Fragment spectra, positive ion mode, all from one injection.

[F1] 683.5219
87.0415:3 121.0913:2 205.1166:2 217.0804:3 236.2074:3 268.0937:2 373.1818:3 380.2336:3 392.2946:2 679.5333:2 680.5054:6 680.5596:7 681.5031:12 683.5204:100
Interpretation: Best ion formula, uncertain: C43H71O6+. This scan alone may not settle the call. RT 802 s.

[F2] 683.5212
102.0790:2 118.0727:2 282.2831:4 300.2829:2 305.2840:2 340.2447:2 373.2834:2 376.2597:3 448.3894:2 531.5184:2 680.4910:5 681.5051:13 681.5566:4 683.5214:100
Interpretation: Best ion formula, uncertain: C43H71O6+. This scan alone may not settle the call. RT 805 s.

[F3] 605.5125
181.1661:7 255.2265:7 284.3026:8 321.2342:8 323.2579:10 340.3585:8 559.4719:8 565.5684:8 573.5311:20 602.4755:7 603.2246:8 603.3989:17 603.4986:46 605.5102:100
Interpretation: Best ion formula, uncertain: C38H69O5+. This scan alone may not settle the call. RT 805 s.

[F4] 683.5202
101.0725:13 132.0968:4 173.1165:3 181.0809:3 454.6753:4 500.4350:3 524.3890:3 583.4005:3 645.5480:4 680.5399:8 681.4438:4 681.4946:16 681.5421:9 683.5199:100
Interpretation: Best ion formula, uncertain: C43H71O6+. This scan alone may not settle the call. RT 807 s.

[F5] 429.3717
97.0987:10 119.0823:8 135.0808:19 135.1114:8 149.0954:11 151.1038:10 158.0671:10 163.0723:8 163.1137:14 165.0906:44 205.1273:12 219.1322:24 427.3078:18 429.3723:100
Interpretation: Ion formula C29H49O2+; adduct and structure open. RT 808 s.

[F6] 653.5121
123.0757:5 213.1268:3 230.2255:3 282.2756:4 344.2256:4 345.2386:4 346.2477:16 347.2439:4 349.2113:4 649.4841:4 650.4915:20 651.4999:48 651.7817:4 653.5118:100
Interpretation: Best ion formula, uncertain: C40H70NaO5+. Another ion of the same compound would help confirm this. RT 808 s.

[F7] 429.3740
83.0873:9 137.0929:8 163.1105:12[C11H15O+] 165.0904:100[C10H13O2+] 177.0906:17[C11H13O2+] 188.0831:9 188.1616:9 191.1075:18[C12H15O2+] 216.0995:10 219.1327:14 258.8889:10 427.2433:9 427.3040:26 429.3736:98[precursor]
Interpretation: Ion formula C29H49O2+; adduct and structure open. This scan alone may not settle the call. Confidence 0.97. RT 809 s.

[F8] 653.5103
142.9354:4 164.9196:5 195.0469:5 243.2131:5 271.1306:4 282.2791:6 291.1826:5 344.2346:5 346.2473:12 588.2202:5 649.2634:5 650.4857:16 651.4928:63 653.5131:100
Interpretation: Best ion formula, uncertain: C40H70NaO5+. Another ion of the same compound would help confirm this. RT 809 s.

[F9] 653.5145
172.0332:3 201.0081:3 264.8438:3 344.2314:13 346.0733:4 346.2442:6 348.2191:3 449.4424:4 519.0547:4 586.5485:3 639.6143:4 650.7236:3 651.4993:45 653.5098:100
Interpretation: Best ion formula, uncertain: C40H70NaO5+. Another ion of the same compound would help confirm this. RT 810 s.

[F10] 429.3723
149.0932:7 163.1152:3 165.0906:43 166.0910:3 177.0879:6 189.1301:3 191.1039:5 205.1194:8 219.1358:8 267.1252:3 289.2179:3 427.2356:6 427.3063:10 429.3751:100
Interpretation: Ion formula C29H49O2+; adduct and structure open. RT 811 s.

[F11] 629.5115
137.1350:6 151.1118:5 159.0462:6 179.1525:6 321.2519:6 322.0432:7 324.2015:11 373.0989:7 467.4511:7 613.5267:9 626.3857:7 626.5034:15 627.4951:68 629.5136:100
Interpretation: Best ion formula, uncertain: C40H69O5+. This scan alone may not settle the call. RT 811 s.

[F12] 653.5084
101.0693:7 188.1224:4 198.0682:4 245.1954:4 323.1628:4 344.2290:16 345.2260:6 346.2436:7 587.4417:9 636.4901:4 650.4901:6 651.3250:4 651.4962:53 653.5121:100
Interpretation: Best ion formula, uncertain: C40H70NaO5+. Another ion of the same compound would help confirm this. RT 811 s.

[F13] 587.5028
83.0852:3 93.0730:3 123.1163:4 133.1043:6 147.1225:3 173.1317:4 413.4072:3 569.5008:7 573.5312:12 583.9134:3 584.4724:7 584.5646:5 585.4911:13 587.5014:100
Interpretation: Best ion formula, uncertain: C38H67O4+. RT 812 s.

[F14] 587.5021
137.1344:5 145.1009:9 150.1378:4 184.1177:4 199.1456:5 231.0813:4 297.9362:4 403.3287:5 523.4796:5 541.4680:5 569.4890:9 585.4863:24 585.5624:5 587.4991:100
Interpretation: Best ion formula, uncertain: C38H67O4+. RT 814 s.

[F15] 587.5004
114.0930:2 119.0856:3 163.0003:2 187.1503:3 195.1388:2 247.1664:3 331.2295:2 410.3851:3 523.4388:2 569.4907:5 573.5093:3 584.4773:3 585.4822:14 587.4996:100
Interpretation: Best ion formula, uncertain: C38H67O4+. This scan alone may not settle the call. RT 815 s.

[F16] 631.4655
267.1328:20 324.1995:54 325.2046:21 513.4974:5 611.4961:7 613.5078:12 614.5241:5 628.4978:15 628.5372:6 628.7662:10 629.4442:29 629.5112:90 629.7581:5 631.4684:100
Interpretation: Best ion formula, uncertain: C40H64NaO4+. Another ion of the same compound would help confirm this. Much of the strong signal is not assigned to this ion. RT 815 s.

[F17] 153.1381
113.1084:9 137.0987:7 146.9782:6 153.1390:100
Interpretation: Best ion formula, uncertain: C9H17N2+. This scan alone may not settle the call. RT 817 s.

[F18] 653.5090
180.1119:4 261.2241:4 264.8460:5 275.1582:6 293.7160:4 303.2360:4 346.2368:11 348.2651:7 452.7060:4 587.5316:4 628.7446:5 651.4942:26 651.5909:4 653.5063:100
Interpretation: No formula scored well. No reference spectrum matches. RT 820 s.

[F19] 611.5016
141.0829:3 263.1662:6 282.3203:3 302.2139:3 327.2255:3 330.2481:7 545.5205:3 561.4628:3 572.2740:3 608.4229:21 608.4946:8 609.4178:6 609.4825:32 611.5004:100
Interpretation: Best ion formula, uncertain: C40H67O4+. This scan alone may not settle the call. RT 822 s.

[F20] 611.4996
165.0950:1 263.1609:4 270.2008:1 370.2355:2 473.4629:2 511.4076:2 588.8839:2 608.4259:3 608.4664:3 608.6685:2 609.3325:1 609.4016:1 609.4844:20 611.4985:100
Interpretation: Best ion formula, uncertain: C40H67O4+. This scan alone may not settle the call. RT 828 s.

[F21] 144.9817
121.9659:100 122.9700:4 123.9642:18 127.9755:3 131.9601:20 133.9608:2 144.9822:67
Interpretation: Likely inorganic or metal-containing ion. Confidence 0.80. RT 832 s.

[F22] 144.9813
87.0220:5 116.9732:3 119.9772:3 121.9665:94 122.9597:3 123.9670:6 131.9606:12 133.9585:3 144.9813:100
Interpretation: Likely inorganic or metal-containing ion. Confidence 0.80. RT 833 s.

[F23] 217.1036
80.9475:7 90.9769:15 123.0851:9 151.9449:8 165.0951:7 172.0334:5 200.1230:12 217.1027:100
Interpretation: Likely inorganic or metal-containing ion. This scan alone may not settle the call. Confidence 0.76. RT 834 s.

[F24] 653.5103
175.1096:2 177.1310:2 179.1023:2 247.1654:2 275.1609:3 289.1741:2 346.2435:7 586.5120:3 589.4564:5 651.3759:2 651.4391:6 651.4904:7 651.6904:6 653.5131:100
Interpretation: Best ion formula, uncertain: C40H70NaO5+. Another ion of the same compound would help confirm this. RT 837 s.

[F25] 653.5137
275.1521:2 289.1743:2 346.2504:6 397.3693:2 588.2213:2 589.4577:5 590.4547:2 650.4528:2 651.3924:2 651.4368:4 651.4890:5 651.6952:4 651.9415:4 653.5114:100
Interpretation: Best ion formula, uncertain: C40H70NaO5+. Another ion of the same compound would help confirm this. RT 839 s.

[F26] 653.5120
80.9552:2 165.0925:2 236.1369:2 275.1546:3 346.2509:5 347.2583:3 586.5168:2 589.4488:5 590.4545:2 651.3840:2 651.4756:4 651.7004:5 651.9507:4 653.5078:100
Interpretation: Best ion formula, uncertain: C40H70NaO5+. Another ion of the same compound would help confirm this. RT 840 s.

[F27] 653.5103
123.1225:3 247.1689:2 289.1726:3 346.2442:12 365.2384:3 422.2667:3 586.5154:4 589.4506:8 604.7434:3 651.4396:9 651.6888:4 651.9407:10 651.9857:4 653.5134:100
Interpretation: Best ion formula, uncertain: C40H70NaO5+. Another ion of the same compound would help confirm this. RT 841 s.

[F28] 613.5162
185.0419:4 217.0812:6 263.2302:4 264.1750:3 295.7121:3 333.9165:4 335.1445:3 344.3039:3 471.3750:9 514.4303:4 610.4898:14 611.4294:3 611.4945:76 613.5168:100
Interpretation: Best ion formula, uncertain: C40H69O4+. This scan alone may not settle the call. RT 842 s.

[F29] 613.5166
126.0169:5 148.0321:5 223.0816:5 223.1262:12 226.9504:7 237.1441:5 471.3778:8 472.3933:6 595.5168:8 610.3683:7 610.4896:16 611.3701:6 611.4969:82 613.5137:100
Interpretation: Best ion formula, uncertain: C40H69O4+. This scan alone may not settle the call. RT 843 s.

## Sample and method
Organism or sample type: Mus musculus
Instrument: maXis
Preparation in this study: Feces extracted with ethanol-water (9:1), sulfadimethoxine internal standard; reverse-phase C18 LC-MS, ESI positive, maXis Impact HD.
Treatment: high-fat diet
Extract: ethanol-water (9:1)
Antibiotics: none
Health: NASH driven HCC, TGFbrko
Strain: FVB
Method: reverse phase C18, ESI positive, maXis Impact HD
Time: 5 months
Material: feces
Dataset: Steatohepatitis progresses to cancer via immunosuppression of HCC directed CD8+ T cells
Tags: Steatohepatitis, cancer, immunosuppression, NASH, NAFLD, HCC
